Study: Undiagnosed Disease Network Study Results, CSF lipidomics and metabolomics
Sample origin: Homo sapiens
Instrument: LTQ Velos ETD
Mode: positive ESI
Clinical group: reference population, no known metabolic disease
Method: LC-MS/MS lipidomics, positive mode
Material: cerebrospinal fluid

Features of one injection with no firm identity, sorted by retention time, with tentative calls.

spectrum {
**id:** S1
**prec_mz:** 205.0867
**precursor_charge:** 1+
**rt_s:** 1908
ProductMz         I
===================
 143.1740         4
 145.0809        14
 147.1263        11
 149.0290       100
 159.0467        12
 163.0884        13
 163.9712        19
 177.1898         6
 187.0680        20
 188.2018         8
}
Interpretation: Best ion formula, uncertain: C12H13O3+. A better scan would help confirm this. Some main peaks are unassigned, so the spectrum may be mixed.

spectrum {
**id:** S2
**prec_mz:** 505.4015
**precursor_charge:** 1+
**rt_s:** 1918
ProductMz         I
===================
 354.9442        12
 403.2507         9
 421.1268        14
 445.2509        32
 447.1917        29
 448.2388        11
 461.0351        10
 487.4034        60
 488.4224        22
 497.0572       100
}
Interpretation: Best ion formula, uncertain: C30H53N2O4+. A better scan would help confirm this.

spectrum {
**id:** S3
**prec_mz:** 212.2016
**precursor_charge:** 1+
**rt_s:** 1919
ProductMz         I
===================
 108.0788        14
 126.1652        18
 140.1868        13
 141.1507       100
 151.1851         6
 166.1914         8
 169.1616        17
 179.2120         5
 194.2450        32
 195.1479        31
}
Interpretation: Best ion formula, uncertain: C13H26NO+. A better scan would help confirm this.

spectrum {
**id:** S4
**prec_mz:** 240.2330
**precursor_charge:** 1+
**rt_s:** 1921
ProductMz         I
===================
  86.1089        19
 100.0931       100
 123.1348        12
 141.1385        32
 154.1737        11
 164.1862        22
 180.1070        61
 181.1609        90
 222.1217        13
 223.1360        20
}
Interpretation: Best ion formula, uncertain: C15H30NO+. A better scan would help confirm this.

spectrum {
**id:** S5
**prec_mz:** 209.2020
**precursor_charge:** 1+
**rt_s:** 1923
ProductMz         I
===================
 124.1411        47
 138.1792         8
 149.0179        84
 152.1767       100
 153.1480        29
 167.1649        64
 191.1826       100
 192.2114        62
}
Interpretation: Best ion formula, uncertain: C13H25N2+. A better scan would help confirm this.

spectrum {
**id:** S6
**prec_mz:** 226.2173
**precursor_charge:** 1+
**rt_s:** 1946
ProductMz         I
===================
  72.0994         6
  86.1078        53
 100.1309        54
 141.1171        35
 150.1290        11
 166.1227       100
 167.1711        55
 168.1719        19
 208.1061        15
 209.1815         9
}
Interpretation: Best ion formula, uncertain: C14H28NO+. A better scan would help confirm this.

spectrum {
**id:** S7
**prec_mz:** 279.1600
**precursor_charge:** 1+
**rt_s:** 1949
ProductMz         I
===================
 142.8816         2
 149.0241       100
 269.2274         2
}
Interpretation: C16H23O4+; most likely C16H22O4 as [M+H]+. No structure assigned.
Structure candidates for C16H22O4 [M+H]+, most likely first: Dibutyl phthalate, CCCCOC(=O)c1ccccc1C(=O)OCCCC 34%; Diisobutyl phthalate, CC(C)COC(=O)c1ccccc1C(=O)OCC(C)C 5%; Octyl hydrogen phthalate, CCCCCCCCOC(=O)c1ccccc1C(=O)O 4%; not listed 57%
Annotated peaks: 149.0241 C8H5O3+

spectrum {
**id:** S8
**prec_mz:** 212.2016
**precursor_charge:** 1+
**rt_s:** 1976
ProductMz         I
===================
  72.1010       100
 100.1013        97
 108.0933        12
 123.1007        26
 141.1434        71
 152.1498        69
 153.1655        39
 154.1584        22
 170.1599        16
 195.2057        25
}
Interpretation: Best ion formula, uncertain: C13H26NO+.
